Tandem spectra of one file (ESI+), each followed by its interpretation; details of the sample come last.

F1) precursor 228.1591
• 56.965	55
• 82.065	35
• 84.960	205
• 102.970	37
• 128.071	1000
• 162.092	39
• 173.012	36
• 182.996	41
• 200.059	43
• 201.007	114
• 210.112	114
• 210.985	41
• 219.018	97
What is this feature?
Ion formula probably C12H22NO3+. Another ion of the same compound would help confirm this. Estimated probability 0.65. RT = 1.5 min.
Fragment ions: m/z 128.071 C6H10NO2+ (C6H12O lost)

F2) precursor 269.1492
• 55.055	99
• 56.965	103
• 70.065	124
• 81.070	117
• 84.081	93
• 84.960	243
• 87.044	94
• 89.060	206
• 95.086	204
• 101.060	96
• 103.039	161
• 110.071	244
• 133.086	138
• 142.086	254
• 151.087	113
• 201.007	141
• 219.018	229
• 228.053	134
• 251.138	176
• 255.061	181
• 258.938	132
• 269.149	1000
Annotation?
Ion formula probably C13H21N2O4+. Estimated probability 0.60. RT = 1.0 min.
Fragment ions: m/z 269.149 C13H21N2O4+ precursor; m/z 251.138 C13H19N2O3+ (H2O lost); m/z 151.087 C8H11N2O+ (C5H10O3 lost); m/z 142.086 C7H12NO2+ (C6H9NO2 lost); m/z 103.039 C4H7O3+ (C9H14N2O lost); m/z 101.060 C5H9O2+ (C8H12N2O2 lost); m/z 95.086 C7H11+ (C6H10N2O4 lost); m/z 89.060 C4H9O2+ (C9H12N2O2 lost); m/z 87.044 C4H7O2+ (C9H14N2O2 lost); m/z 84.081 C5H10N+ (C8H11NO4 lost); m/z 81.070 C6H9+ (C7H12N2O4 lost); m/z 70.065 C4H8N+ (C9H13NO4 lost); m/z 55.055 C4H7+

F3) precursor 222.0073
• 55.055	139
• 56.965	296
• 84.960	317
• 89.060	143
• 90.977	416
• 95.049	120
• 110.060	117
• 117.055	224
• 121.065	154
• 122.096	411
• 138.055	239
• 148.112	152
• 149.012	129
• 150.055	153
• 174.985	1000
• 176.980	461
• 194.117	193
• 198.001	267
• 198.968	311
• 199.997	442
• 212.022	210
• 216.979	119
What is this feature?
Fragments with one fitting formula: 55.055 C4H7+. Formula: undetermined. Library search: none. RT = 1.1 min

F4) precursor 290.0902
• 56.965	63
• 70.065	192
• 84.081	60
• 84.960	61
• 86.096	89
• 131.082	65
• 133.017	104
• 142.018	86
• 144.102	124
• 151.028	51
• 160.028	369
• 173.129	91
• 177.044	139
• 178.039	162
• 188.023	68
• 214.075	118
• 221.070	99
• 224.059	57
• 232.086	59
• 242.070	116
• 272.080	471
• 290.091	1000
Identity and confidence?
Losses from the precursor: H2O to 272.080. Fragments with one fitting formula: 173.129 C8H17N2O2+, 144.102 C7H14NO2+, 131.082 C5H11N2O2+, 86.096 C5H12N+, 84.081 C5H10N+, 70.065 C4H8N+. Candidate ion formulas, none certain: C9H16N5O4S+ 0.32. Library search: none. RT = 0.7 min

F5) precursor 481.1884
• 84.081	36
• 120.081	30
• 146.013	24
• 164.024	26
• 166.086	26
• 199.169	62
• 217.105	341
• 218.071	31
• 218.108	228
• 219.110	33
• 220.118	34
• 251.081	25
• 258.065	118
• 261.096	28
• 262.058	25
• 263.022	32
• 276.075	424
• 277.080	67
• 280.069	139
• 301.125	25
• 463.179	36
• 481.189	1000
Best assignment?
Ion C18H34NaO13+, likely [M+Na]+ of C18H34O13; structure open. Another ion of the same compound would help confirm this. Estimated probability 0.74. RT = 0.5 min.
Fragment ions: m/z 481.189 C18H34NaO13+ precursor; m/z 463.179 C18H32NaO12+ (H2O lost); m/z 301.125 C12H22NaO7+ (C6H12O6 lost); m/z 261.096 C11H17O7+; m/z 218.108 C17H14+•; m/z 217.105 C8H18NaO5+; m/z 199.169 C12H23O2+

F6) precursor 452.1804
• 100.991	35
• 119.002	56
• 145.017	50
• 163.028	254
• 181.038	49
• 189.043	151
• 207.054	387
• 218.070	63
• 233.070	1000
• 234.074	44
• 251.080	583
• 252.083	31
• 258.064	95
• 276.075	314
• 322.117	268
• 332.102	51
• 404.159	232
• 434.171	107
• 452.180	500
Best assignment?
Losses from the precursor: H2O to 434.171. Candidate ion formulas, none certain: C20H32NNaO7P+ 0.14. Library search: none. RT = 0.5 min

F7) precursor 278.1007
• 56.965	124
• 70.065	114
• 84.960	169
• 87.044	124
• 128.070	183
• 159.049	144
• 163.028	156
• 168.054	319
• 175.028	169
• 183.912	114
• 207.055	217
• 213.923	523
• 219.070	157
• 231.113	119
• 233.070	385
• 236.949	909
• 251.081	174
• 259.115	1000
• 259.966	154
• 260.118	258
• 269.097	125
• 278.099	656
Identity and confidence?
Fragments with one fitting formula: 87.044 C4H7O2+, 70.065 C4H8N+. Formula: undetermined. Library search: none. RT = 1.0 min

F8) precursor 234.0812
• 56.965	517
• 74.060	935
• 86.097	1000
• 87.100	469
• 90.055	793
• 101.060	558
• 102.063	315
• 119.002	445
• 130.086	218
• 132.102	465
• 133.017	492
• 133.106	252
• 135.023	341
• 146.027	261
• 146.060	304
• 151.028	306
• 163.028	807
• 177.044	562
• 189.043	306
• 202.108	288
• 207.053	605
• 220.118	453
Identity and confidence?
Fragments with one fitting formula: 132.102 C6H14NO2+, 130.086 C6H12NO2+, 101.060 C5H9O2+, 90.055 C3H8NO2+, 86.097 C5H12N+, 74.060 C3H8NO+. Formula: undetermined. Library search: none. RT = 0.5 min

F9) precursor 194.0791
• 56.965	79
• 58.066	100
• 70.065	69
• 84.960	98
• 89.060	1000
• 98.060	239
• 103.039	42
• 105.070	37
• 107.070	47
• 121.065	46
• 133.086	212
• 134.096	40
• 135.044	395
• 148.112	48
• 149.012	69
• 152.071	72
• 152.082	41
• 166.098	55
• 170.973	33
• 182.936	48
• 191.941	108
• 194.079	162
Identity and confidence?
Ion formula probably C8H13NNaO3+. Another ion of the same compound would help confirm this. Estimated probability 0.52. RT = 1.3 min.
Fragment ions: m/z 194.079 C8H13NNaO3+ precursor; m/z 152.071 C8H10NO2+ (H3NaO lost); m/z 135.044 C8H7O2+ (H6NNaO lost); m/z 121.065 C8H9O+ (H4NNaO2 lost); m/z 107.070 C4H11O3+ (C4H2NNa lost); m/z 103.039 C4H7O3+ (C4H6NNa lost); m/z 98.060 C5H8NO+ (C3H5NaO2 lost); m/z 89.060 C4H9O2+ (C4H4NNaO lost); m/z 70.065 C4H8N+ (C4H5NaO3 lost); m/z 58.066 C3H8N+ (C5H5NaO3 lost)

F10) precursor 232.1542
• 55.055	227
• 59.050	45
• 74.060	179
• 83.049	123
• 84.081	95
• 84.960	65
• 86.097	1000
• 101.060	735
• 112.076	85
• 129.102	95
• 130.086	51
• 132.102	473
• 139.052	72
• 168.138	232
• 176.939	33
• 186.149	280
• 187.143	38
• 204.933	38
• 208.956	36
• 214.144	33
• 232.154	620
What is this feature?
The ion is C11H22NO4+. Likely class: Fatty Acyls. This scan alone may not settle the call. Estimated probability 0.97. RT = 0.6 min.
Fragment ions: m/z 232.154 C11H22NO4+ precursor; m/z 186.149 C10H20NO2+ (CH2O2 lost); m/z 168.138 C10H18NO+ (CH2O2 + H2O lost); m/z 132.102 C6H14NO2+ (C5H8O2 lost); m/z 130.086 C6H12NO2+ (C5H10O2 lost); m/z 112.076 C6H10NO+ (C5H12O3 lost); m/z 101.060 C5H9O2+ (C6H13NO2 lost); m/z 86.097 C5H12N+ (C6H10O4 lost); m/z 84.081 C5H10N+ (C6H12O4 lost); m/z 83.049 C5H7O+ (C6H15NO3 lost); m/z 74.060 C3H8NO+ (C8H14O3 lost); m/z 59.050 C3H7O+ (C8H15NO3 lost); m/z 55.055 C4H7+ (C7H15NO4 lost)

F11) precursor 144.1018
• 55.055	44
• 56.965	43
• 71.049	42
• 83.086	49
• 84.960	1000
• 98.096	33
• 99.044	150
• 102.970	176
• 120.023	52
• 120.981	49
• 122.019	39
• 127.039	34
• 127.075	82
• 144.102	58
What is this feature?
Ion formula probably C7H14NO2+. Some main peaks are unassigned, so the spectrum may be mixed. RT = 1.1 min

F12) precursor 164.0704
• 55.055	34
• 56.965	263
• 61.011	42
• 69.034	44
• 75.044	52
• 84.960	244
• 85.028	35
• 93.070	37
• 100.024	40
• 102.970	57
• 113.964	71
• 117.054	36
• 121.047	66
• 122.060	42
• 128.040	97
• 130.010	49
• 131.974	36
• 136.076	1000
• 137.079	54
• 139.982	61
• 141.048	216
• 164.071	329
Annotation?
Ion C9H10NO2+, likely [M+H]+ of C9H9NO2; structure open. This scan alone may not settle the call. Estimated probability 0.79. RT = 1.2 min.
Fragment ions: m/z 164.071 C9H10NO2+ precursor; m/z 136.076 C8H10NO+ (CO lost); m/z 122.060 C7H8NO+ (C2H2O lost); m/z 75.044 C3H7O2+ (C6H3N lost); m/z 69.034 C4H5O+ (C5H5NO lost)

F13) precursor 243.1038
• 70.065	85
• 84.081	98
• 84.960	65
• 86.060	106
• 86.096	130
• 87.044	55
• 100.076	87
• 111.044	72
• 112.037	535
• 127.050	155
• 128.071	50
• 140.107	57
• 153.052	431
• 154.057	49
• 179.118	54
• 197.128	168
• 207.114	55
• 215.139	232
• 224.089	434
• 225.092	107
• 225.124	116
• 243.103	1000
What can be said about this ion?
Fragments with one fitting formula: 111.044 C6H7O2+, 87.044 C4H7O2+. Formula: undetermined. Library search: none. RT = 0.5 min

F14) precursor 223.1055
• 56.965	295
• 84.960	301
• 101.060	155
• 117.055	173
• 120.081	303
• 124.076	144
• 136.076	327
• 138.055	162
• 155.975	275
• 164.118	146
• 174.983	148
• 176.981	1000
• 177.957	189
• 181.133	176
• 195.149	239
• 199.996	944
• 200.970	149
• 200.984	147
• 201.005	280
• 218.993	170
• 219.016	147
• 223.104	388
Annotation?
Fragments with one fitting formula: 117.055 C5H9O3+, 101.060 C5H9O2+. Formula: undetermined. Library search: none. RT = 0.9 min

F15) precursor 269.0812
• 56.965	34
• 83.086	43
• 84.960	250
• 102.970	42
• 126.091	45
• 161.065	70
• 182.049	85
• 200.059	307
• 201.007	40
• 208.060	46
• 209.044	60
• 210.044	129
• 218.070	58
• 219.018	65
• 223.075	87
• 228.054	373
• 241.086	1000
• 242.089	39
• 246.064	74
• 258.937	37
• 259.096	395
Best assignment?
Likely calcium adduct ion: CaC10H17N2O4+. Estimated probability 0.61. RT = 1.5 min

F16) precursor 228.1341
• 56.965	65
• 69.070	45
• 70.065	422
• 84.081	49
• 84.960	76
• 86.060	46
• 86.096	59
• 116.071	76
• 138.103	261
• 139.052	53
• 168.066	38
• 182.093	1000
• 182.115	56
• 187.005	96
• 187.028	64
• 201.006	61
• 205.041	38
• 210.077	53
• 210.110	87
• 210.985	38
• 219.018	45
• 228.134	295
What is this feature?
Ion formula probably C10H18N3O3+. Estimated probability 0.62. RT = 0.7 min.
Fragment ions: m/z 228.134 C10H18N3O3+ precursor; m/z 182.093 C8H12N3O2+ (C2H6O lost); m/z 138.103 C7H12N3+ (C3H6O3 lost); m/z 116.071 C5H10NO2+ (C5H8N2O lost); m/z 86.096 C5H12N+ (C5H6N2O3 lost); m/z 86.060 C4H8NO+ (C6H10N2O2 lost); m/z 84.081 C5H10N+ (C5H8N2O3 lost); m/z 70.065 C4H8N+ (C6H10N2O3 lost); m/z 69.070 C5H9+ (C5H9N3O3 lost)

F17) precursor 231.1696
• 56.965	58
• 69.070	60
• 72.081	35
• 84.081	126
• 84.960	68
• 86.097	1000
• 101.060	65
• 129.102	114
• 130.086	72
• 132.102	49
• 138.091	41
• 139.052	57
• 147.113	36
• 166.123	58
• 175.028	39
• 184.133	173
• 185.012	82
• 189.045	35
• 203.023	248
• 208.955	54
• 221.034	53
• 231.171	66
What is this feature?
Ion C11H23N2O3+, likely [M+H]+ of C11H22N2O3; structure open. Likely class: Carboxylic acids and derivatives. This scan alone may not settle the call. Estimated probability 0.90. RT = 0.7 min.
Fragment ions: m/z 231.171 C11H23N2O3+ precursor; m/z 184.133 C10H18NO2+ (CH5NO lost); m/z 166.123 C10H16NO+ (CH7NO2 lost); m/z 138.091 C8H12NO+ (C3H11NO2 lost); m/z 132.102 C6H14NO2+ (C5H9NO lost); m/z 130.086 C6H12NO2+ (C5H11NO lost); m/z 129.102 C6H13N2O+ (C5H10O2 lost); m/z 101.060 C5H9O2+ (C6H14N2O lost); m/z 86.097 C5H12N+ (C6H11NO3 lost); m/z 84.081 C5H10N+ (C6H13NO3 lost); m/z 69.070 C5H9+ (C6H14N2O3 lost)

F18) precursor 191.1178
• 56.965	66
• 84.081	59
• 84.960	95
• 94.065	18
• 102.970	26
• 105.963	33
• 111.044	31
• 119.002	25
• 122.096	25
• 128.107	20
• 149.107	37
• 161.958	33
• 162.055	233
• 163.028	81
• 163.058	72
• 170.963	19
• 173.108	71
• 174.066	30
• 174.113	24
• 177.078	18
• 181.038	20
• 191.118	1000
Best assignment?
Ion formula probably C11H15N2O+. RT = 1.0 min

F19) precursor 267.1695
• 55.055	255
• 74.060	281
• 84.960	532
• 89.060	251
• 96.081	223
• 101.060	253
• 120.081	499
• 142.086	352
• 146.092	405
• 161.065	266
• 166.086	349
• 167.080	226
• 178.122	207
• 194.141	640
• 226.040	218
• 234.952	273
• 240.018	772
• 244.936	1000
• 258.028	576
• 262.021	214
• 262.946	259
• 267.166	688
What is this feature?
Fragments with one fitting formula: 120.081 C8H10N+, 101.060 C5H9O2+, 96.081 C6H10N+, 89.060 C4H9O2+, 74.060 C3H8NO+, 55.055 C4H7+. Formula: undetermined. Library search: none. RT = 1.2 min

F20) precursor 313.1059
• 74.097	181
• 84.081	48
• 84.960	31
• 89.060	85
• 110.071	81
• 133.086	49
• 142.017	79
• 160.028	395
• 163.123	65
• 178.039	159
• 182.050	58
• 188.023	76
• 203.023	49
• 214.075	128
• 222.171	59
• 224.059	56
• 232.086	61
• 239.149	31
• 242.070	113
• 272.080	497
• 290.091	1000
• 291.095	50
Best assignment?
Fragments with one fitting formula: 163.123 C10H15N2+, 89.060 C4H9O2+, 74.097 C4H12N+. Formula: undetermined. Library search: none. RT = 0.7 min

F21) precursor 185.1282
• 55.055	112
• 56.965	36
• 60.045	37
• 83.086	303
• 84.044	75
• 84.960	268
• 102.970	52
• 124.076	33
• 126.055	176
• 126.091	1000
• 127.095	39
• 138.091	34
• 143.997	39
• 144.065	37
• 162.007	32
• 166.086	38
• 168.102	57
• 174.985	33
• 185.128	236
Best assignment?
Ion formula probably C9H17N2O2+. Another ion of the same compound would help confirm this. Estimated probability 0.81. RT = 1.3 min.
Fragment ions: m/z 185.128 C9H17N2O2+ precursor; m/z 168.102 C9H14NO2+ (NH3 lost); m/z 126.091 C7H12NO+ (C2H5NO lost); m/z 126.055 C6H8NO2+ (C3H9N lost); m/z 84.044 C4H6NO+ (C5H11NO lost); m/z 83.086 C6H11+ (C3H6N2O2 lost); m/z 55.055 C4H7+ (C5H10N2O2 lost)

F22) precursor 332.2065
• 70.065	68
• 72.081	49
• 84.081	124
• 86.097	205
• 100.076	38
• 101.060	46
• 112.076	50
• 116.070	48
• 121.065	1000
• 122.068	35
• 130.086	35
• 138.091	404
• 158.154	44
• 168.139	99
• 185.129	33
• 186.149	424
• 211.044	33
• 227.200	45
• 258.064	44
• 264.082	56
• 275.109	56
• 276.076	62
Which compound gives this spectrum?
Ion formula probably C16H30NO6+. The call may need more than this one scan. Estimated probability 0.56. RT = 0.5 min.
Fragment ions: m/z 227.200 C14H27O2+ (C2H3NO4 lost); m/z 186.149 C10H20NO2+ (C6H10O4 lost); m/z 168.139 C10H18NO+ (C6H12O5 lost); m/z 158.154 C9H20NO+ (C7H10O5 lost); m/z 121.065 C8H9O+; m/z 101.060 C5H9O2+

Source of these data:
Species: Homo sapiens
Instrument: Q Exactive
Study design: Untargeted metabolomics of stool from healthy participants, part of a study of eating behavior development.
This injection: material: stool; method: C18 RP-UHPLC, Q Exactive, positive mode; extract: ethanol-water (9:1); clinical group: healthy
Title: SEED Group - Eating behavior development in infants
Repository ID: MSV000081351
